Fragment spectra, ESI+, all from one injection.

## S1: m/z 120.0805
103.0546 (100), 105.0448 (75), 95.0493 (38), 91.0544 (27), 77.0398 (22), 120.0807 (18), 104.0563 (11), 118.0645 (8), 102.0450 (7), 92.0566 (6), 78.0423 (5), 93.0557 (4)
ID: Composition C8H10N+; not identified further. This scan alone may not settle the call. Retention time: 0.5 min.

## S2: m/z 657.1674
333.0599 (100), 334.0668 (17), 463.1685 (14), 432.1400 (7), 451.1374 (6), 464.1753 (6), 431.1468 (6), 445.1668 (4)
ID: Tentatively COc1c(OC2OC(CO)C(O)C(O)C2O)cc2oc(-c3ccc(O)c(O)c3)c(OC3OC(CO)C(O)C(O)C3O)c(=O)c2c1O or a related isomer (C28H32O18, [M+H]+). Likely class: Flavonoids. Estimated probability 0.52. Retention time: 3.2 min.
Assigned peaks: 333.0599 = C16H13O8+; 334.0668 = C16H14O8+•; 431.1468 = C26H23O6+; 445.1668 = C20H29O11+; 451.1374 = C25H23O8+

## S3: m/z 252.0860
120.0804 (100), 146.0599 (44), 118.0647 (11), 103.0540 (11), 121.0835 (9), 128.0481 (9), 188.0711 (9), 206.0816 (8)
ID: [M+H]+ of C12H13NO5; best candidate, uncertain: n-carboxyacetyl-d-phenylalanine, O=C(O)CC(=O)NC(Cc1ccccc1)C(=O)O. Estimated probability 0.52. Retention time: 3.3 min.
Assigned peaks: 103.0540 = C8H7+; 118.0647 = C8H8N+; 120.0804 = C8H10N+; 128.0481 = C9H6N+; 146.0599 = C9H8NO+; 188.0711 = C11H10NO2+; 206.0816 = C11H12NO3+
Chance of each structure for C12H13NO5 [M+H]+: n-carboxyacetyl-d-phenylalanine, O=C(O)CC(=O)NC(Cc1ccccc1)C(=O)O: 0.52; not listed: 0.48

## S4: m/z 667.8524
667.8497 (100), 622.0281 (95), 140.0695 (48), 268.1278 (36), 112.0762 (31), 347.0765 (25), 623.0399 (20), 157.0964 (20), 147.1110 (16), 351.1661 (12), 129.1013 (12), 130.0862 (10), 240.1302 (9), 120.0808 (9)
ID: Low-mass fragments fit 120.0808 C8H10N+, 112.0762 C6H10NO+. Formula: undetermined. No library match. Retention time: 3.4 min.

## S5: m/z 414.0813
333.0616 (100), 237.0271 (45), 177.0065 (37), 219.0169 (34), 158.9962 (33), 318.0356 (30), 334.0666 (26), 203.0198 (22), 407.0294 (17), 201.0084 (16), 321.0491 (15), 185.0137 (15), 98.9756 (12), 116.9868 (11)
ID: Likely metal adduct ion. Estimated probability 0.52. Retention time: 3.5 min.

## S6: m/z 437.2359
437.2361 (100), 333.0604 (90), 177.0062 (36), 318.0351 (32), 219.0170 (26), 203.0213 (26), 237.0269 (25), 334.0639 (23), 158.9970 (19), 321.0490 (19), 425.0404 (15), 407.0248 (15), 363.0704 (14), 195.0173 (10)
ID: Composition C18H38NaO10+; not identified further. This ion alone may not settle the call. Much of the strong signal is not assigned to this ion. Retention time: 3.5 min.

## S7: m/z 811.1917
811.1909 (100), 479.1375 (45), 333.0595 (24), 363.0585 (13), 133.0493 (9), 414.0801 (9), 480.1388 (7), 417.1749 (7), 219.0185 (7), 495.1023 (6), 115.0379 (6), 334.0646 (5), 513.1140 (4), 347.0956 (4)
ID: Tentatively COc1c(O)cc2oc(-c3ccc(O)c(O)c3)c(OC3OC(COC4OC(CO)C(O)C(O)C4O)C(O)C(O)C3OC3OCC(O)(CO)C3O)c(=O)c2c1O or a related isomer (C33H40O22, [M+Na]+). Likely class: Flavonoids. Estimated probability 0.52. Retention time: 3.5 min.
Assigned peaks: 115.0379 = C5H7O3+; 133.0493 = C5H9O4+; 414.0801 = C17H18O12+•; 811.1909 = precursor
Chance of each structure for C33H40O22 [M+Na]+: COc1c(O)cc2oc(-c3ccc(O)c(O)c3)c(OC3OC(COC4OC(CO)C(O)C(O)C4O)C(O)C(O)C3OC3OCC(O)(CO)C3O)c(=O)c2c1O: 0.28; not listed: 0.72

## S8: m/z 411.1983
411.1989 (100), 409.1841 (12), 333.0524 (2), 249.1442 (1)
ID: Best ion formula, uncertain: C19H32NaO8+. Retention time: 3.6 min.

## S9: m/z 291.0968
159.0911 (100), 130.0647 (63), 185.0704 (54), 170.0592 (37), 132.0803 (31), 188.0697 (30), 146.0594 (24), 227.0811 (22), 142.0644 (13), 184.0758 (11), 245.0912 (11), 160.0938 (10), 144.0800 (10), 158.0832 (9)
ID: [M+H]+ of C14H14N2O5; best candidate, uncertain: Malonyltryptophan, O=C(O)CC(=O)NC(Cc1c[nH]c2ccccc12)C(=O)O. Likely class: Carboxylic acids and derivatives. Estimated probability 0.67. Retention time: 3.6 min.
Assigned peaks: 130.0647 = C9H8N+; 132.0803 = C9H10N+; 142.0644 = C10H8N+; 144.0800 = C10H10N+; 146.0594 = C9H8NO+; 159.0911 = C10H11N2+; 170.0592 = C11H8NO+; 184.0758 = C12H10NO+; 185.0704 = C11H9N2O+; 188.0697 = C11H10NO2+; 227.0811 = C13H11N2O2+; 245.0912 = C13H13N2O3+
Chance of each structure for C14H14N2O5 [M+H]+: Malonyltryptophan, O=C(O)CC(=O)NC(Cc1c[nH]c2ccccc12)C(=O)O: 0.67; not listed: 0.33

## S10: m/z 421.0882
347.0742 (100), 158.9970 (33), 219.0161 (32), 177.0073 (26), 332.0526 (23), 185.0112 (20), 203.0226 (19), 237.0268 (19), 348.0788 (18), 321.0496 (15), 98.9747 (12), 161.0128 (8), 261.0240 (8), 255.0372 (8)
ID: Candidate ion formulas, none certain: C13H22N2NaO10S+ (100% of fragment height). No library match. Retention time: 3.7 min.

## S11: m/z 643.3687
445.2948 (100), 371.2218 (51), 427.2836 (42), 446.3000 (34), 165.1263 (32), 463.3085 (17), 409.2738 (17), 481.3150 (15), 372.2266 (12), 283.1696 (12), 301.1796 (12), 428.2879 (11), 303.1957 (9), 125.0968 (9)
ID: Tentatively CC(C)(O)CCC(O)C(C)(OC1OC(CO)C(O)C(O)C1O)C1CCC2(O)C3=CC(=O)C4CC(O)C(O)CC4(C)C3CCC12C or a related isomer (C33H54O12, [M+H]+). Likely class: Steroids and steroid derivatives. Estimated probability 0.51. Retention time: 3.8 min.
Assigned peaks: 125.0968 = C8H13O+; 165.1263 = C11H17O+; 283.1696 = C19H23O2+; 301.1796 = C19H25O3+; 303.1957 = C19H27O3+; 445.2948 = C27H41O5+; 481.3150 = C27H45O7+
Chance of each structure for C33H54O12 [M+H]+: CC(C)(CCC(O)C(C)(O)C1CCC2(O)C3=CC(=O)C4CC(O)C(O)CC4(C)C3CCC12C)OC1OC(CO)C(O)C(O)C1O: 0.12; CC(C)(O)CCC(OC1OC(CO)C(O)C(O)C1O)C(C)(O)C1CCC2(O)C3=CC(=O)C4CC(O)C(O)CC4(C)C3CCC12C: 0.05; CC(C)(O)CCC(O)C(C)(OC1OC(CO)C(O)C(O)C1O)C1CCC2(O)C3=CC(=O)C4CC(O)C(O)CC4(C)C3CCC12C: 0.04; not listed: 0.79

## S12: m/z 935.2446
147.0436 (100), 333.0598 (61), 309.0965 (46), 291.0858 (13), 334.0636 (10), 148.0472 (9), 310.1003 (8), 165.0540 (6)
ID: Tentatively COc1c(O)cc2oc(-c3ccc(O)c(O)c3)c(OC3OC(COC4OC(CO)C(O)C(O)C4OC(=O)C=Cc4ccc(O)cc4)C(O)C(O)C3OC3OCC(O)(CO)C3O)c(=O)c2c1O or a related isomer (C42H46O24, [M+H]+). Likely class: Flavonoids. Estimated probability 0.51. Retention time: 3.8 min.
Assigned peaks: 147.0436 = C9H7O2+; 165.0540 = C9H9O3+; 291.0858 = C15H15O6+; 309.0965 = C15H17O7+; 333.0598 = C16H13O8+
Chance of each structure for C42H46O24 [M+H]+: COc1c(O)cc2oc(-c3ccc(O)c(O)c3)c(OC3OC(COC4OC(CO)C(O)C(O)C4OC(=O)C=Cc4ccc(O)cc4)C(O)C(O)C3OC3OCC(O)(CO)C3O)c(=O)c2c1O: 0.12; not listed: 0.88

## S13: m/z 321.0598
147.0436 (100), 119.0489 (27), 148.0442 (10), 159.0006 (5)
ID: Likely formula C15H12O8 ([M+H]+, ion C15H13O8+). Estimated probability 0.78. Retention time: 3.8 min.
Assigned peaks: 119.0489 = C8H7O+; 147.0436 = C9H7O2+

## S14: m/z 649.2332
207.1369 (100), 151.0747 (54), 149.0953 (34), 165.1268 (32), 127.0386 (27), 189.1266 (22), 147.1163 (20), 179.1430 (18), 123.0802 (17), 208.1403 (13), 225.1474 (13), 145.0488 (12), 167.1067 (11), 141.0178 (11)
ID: Best ion formula, uncertain: C28H41O17+. Estimated probability 0.70. Retention time: 3.9 min.
Assigned peaks: 123.0802 = C8H11O+; 127.0386 = C6H7O3+; 141.0178 = C6H5O4+; 145.0488 = C6H9O4+; 147.1163 = C11H15+; 149.0953 = C10H13O+; 151.0747 = C9H11O2+; 165.1268 = C11H17O+; 167.1067 = C10H15O2+; 179.1430 = C12H19O+; 189.1266 = C13H17O+; 207.1369 = C13H19O2+; 225.1474 = C13H21O3+

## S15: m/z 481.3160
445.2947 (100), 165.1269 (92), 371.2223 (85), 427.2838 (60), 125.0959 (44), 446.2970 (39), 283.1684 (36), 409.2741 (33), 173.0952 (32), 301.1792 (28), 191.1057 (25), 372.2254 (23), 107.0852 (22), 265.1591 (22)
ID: [M+H]+ of C27H44O7; probably Ecdysterone, CC(C)(O)CCC(O)C(C)(O)C1CCC2(O)C3=CC(=O)C4CC(O)C(O)CC4(C)C3CCC12C or a near isomer. Likely class: Steroids and steroid derivatives. Estimated probability 0.74. Retention time: 3.9 min.
Assigned peaks: 107.0852 = C8H11+; 125.0959 = C8H13O+; 165.1269 = C11H17O+; 173.0952 = C12H13O+; 191.1057 = C12H15O2+; 409.2741 = C27H37O3+; 427.2838 = C27H39O4+; 445.2947 = C27H41O5+
Chance of each structure for C27H44O7 [M+H]+: CC(C(O)C(O)CC(C)(C)O)C1CCC2(O)C3=CC(=O)C4CC(O)C(O)CC4(C)C3CCC12C: 0.30; Ecdysterone, CC(C)(O)CCC(O)C(C)(O)C1CCC2(O)C3=CC(=O)C4CC(O)C(O)CC4(C)C3CCC12C: 0.30; CC(C1CCC2(O)C3=CC(=O)C4CC(O)C(O)CC4(C)C3CCC12C)C(O)(O)CCC(C)(C)O: 0.04; 25S-Inokosterone, CC(CO)CCC(O)C(C)(O)C1CCC2(O)C3=CC(=O)C4CC(O)C(O)CC4(C)C3CCC12C: 0.04; not listed: 0.32

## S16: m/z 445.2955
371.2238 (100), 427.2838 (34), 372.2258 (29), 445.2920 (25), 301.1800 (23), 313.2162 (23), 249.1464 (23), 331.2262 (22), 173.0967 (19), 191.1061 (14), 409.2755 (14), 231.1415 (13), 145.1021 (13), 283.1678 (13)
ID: Composition C27H41O5+; not identified further. Estimated probability 0.99. Retention time: 3.9 min.
Assigned peaks: 173.0967 = C12H13O+; 191.1061 = C12H15O2+; 249.1464 = C15H21O3+; 283.1678 = C19H23O2+; 301.1800 = C19H25O3+; 313.2162 = C21H29O2+; 331.2262 = C21H31O3+; 409.2755 = C27H37O3+; 427.2838 = C27H39O4+; 445.2920 = precursor
Chance of each structure: Ecdysterone, CC(C)(O)CCC(O)C(C)(O)C1CCC2(O)C3=CC(=O)C4CC(O)C(O)CC4(C)C3CCC12C as [M+H-2H2O]+: 0.12; 9(11)-Dehydromanogenin, CC1CCC2(OC1)OC1CC3C4CCC5CC(O)C(O)CC5(C)C4=CC(=O)C3(C)C1C2C as [M+H]+: 0.06; CC1CCC2(OC1)OC1CC3C4CC(=O)C5CC(O)C(=O)CC5(C)C4CCC3(C)C1C2C as [M+H]+ (in silico): 0.03; not listed: 0.79

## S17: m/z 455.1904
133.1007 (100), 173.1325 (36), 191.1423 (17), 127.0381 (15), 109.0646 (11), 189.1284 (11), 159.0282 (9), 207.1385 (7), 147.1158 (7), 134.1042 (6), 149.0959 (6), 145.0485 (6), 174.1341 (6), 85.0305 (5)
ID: Best ion formula, uncertain: C22H31O10+. Estimated probability 0.76. Retention time: 3.9 min.
Assigned peaks: 109.0646 = C7H9O+; 127.0381 = C6H7O3+; 133.1007 = C10H13+; 145.0485 = C6H9O4+; 147.1158 = C11H15+; 149.0959 = C10H13O+; 159.0282 = C6H7O5+; 173.1325 = C13H17+; 191.1423 = C13H19O+; 207.1385 = C13H19O2+

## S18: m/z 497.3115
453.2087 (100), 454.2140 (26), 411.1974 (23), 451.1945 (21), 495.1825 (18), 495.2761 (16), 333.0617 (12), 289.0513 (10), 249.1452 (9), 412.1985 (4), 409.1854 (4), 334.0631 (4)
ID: Composition C27H45O8+; not identified further. This scan alone may not settle the call. Much of the strong signal is not assigned to this ion. Retention time: 3.9 min.

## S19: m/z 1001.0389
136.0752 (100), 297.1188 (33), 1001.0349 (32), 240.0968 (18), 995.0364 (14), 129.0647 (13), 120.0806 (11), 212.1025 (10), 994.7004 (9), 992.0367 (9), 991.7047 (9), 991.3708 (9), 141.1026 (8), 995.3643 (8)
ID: Low-mass fragments fit 141.1026 C7H13N2O+, 120.0806 C8H10N+. Formula: undetermined. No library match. Retention time: 3.9 min.

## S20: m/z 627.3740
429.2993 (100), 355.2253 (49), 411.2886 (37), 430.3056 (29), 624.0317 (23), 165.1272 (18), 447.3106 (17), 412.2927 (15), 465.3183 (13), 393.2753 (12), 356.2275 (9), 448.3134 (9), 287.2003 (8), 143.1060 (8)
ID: Likely formula C33H54O11 ([M+H]+, ion C33H55O11+). Retention time: 4.0 min.

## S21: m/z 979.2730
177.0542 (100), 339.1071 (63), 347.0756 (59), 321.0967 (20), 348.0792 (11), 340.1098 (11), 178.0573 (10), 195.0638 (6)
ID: Likely formula C44H50O25 ([M+H]+, ion C44H51O25+). Likely class: Flavonoids. Estimated probability 0.99. Retention time: 4.0 min.
Assigned peaks: 177.0542 = C10H9O3+; 195.0638 = C10H11O4+; 321.0967 = C16H17O7+; 339.1071 = C16H19O8+; 347.0756 = C17H15O8+
Chance of each structure for C44H50O25 [M+H]+: COc1cc(C=CC(=O)OC2C(OCC3OC(Oc4c(-c5ccc(O)c(OC)c5)oc5cc(O)c(OC)c(O)c5c4=O)C(OC4OCC(O)(CO)C4O)C(O)C3O)OC(CO)C(O)C2O)ccc1O: 0.18; not listed: 0.82

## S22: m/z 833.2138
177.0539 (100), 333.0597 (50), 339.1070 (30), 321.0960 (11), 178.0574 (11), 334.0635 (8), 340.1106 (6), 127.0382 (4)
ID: Tentatively COc1cc(C=CC(=O)OC2C(OCC3OC(Oc4c(-c5ccc(O)c(O)c5)oc5cc(O)c(OC)c(O)c5c4=O)C(O)C(O)C3O)OC(CO)C(O)C2O)ccc1O or a related isomer (C38H40O21, [M+H]+). Likely class: Flavonoids. Estimated probability 0.53. Retention time: 4.0 min.
Assigned peaks: 127.0382 = C6H7O3+; 177.0539 = C10H9O3+; 321.0960 = C16H17O7+; 333.0597 = C16H13O8+; 339.1070 = C16H19O8+
Chance of each structure for C38H40O21 [M+H]+: COc1cc(C=CC(=O)OC2C(OCC3OC(Oc4c(-c5ccc(O)c(O)c5)oc5cc(O)c(OC)c(O)c5c4=O)C(O)C(O)C3O)OC(CO)C(O)C2O)ccc1O: 0.15; COc1cc(C=CC(=O)OC2C(OC3C(Oc4c(-c5ccc(O)c(O)c5)oc5cc(O)c(OC)c(O)c5c4=O)OC(CO)C(O)C3O)OC(CO)C(O)C2O)ccc1O (in silico): 0.04; not listed: 0.81

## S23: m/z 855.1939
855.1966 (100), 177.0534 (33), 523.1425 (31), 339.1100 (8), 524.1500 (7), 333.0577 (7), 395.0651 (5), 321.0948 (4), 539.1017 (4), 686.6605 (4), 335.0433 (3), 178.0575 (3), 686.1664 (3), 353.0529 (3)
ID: Tentatively COc1cc(C=CC(=O)OC2C(OCC3OC(Oc4c(-c5ccc(O)c(O)c5)oc5cc(O)c(OC)c(O)c5c4=O)C(O)C(O)C3O)OC(CO)C(O)C2O)ccc1O or a related isomer (C38H40O21, [M+Na]+). Likely class: Flavonoids. This ion alone may not settle the call. Estimated probability 0.52. Retention time: 4.1 min.
Assigned peaks: 177.0534 = C10H9O3+; 353.0529 = C8H17O15+; 855.1966 = precursor

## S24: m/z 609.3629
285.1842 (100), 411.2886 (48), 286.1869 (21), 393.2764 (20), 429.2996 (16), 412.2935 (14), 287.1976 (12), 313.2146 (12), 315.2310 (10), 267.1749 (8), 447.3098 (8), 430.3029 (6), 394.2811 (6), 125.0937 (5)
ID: Tentatively CC(C)(CCC(O)C(C)(O)C1CCC2(O)C3=CC(=O)C4CC(O)CCC4(C)C3CCC12C)OC1OC(CO)C(O)C(O)C1O or a related isomer (C33H54O11, [M+H-H2O]+). Likely class: Steroids and steroid derivatives. Estimated probability 0.51. Retention time: 4.1 min.
Assigned peaks: 267.1749 = C19H23O+; 285.1842 = C19H25O2+; 287.1976 = C19H27O2+; 313.2146 = C21H29O2+; 315.2310 = C21H31O2+; 411.2886 = C27H39O3+; 429.2996 = C27H41O4+; 447.3098 = C27H43O5+
Chance of each structure for C33H54O11 [M+H-H2O]+: CC(C)(CCC(O)C(C)(O)C1CCC2(O)C3=CC(=O)C4CC(O)CCC4(C)C3CCC12C)OC1OC(CO)C(O)C(O)C1O: 0.28; not listed: 0.72

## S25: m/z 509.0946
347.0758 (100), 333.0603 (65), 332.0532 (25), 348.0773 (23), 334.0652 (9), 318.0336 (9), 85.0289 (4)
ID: Best ion formula, uncertain: C22H21O14+. Estimated probability 0.69. Retention time: 4.1 min.
Assigned peaks: 85.0289 = C4H5O2+; 332.0532 = C16H12O8+•; 333.0603 = C16H13O8+; 347.0758 = C17H15O8+

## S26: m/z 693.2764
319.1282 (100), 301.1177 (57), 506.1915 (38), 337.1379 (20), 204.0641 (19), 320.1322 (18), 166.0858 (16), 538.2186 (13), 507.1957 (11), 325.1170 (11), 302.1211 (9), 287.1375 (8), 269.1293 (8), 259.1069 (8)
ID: Best ion formula, uncertain: C35H41N4O11+. Estimated probability 0.74. Retention time: 4.1 min.
Assigned peaks: 166.0858 = C9H12NO2+; 204.0641 = C11H10NO3+; 259.1069 = C14H15N2O3+; 269.1293 = C16H17N2O2+; 287.1375 = C16H19N2O3+; 301.1177 = C16H17N2O4+; 319.1282 = C16H19N2O5+; 325.1170 = C18H17N2O4+; 337.1379 = C16H21N2O6+
Chance of each structure for C35H40N4O11 [M+H]+: COC(=O)C1C(=O)c2c([nH]c(Cc3[nH]c(C=O)c(C)c3CCO)c2C)C1c1[nH]c(C=C2NC(=O)C(C(O)CO)=C2CO)c(C)c1CCC(=O)O (in silico): 0.11; not listed: 0.89

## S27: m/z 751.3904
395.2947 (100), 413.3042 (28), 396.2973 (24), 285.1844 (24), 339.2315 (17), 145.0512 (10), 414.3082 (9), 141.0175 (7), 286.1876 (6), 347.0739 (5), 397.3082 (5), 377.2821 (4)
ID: Best ion formula, uncertain: C39H59O14+. Estimated probability 0.65. Retention time: 4.3 min.
Assigned peaks: 141.0175 = C6H5O4+; 285.1844 = C19H25O2+; 339.2315 = C23H31O2+; 347.0739 = C17H15O8+; 377.2821 = C27H37O+; 395.2947 = C27H39O2+; 397.3082 = C27H41O2+; 413.3042 = C27H41O3+

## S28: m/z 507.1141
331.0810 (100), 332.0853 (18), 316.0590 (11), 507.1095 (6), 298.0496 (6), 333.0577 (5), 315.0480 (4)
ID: Likely formula C23H22O13 ([M+H]+, ion C23H23O13+). Likely class: Flavonoids. Estimated probability 0.93. Retention time: 4.3 min.
Assigned peaks: 315.0480 = C16H11O7+; 316.0590 = C16H12O7+•; 331.0810 = C17H15O7+; 333.0577 = C16H13O8+; 507.1095 = precursor
Chance of each structure for C23H22O13 [M+H]+: 7-GlcA tricin, COc1cc(-c2cc(=O)c3c(O)cc(OC4OC(C(=O)O)C(O)C(O)C4O)cc3o2)cc(OC)c1O: 0.13; not listed: 0.87

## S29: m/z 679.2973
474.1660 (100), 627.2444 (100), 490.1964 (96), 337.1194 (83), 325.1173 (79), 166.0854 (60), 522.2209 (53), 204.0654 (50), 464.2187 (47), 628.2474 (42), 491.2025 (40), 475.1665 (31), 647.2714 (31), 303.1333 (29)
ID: Likely formula C35H42N4O10 ([M+H]+, ion C35H43N4O10+). Likely class: Tetrapyrroles and derivatives. Estimated probability 0.84. Retention time: 4.4 min.
Assigned peaks: 166.0854 = C9H12NO2+; 204.0654 = C11H10NO3+; 303.1333 = C16H19N2O4+; 325.1173 = C18H17N2O4+; 474.1660 = C26H24N3O6+; 522.2209 = C28H32N3O7+; 627.2444 = C34H35N4O8+; 647.2714 = C34H39N4O9+
Chance of each structure for C35H42N4O10 [M+H]+: Hv-NCC-1, COC(=O)C1C(=O)c2c([nH]c(Cc3[nH]c(C=O)c(C)c3CCO)c2C)C1c1[nH]c(CC2NC(=O)C(C(O)CO)=C2C)c(C)c1CCC(=O)O: 0.50; not listed: 0.50

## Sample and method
Source given for the study: food metagenome
Acquired on: maXis
Study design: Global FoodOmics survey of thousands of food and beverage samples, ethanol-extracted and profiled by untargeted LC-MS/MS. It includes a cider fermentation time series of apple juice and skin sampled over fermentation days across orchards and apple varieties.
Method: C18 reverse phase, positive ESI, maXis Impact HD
Material: food
Data set: GFOP - Food - Plate1-26;28
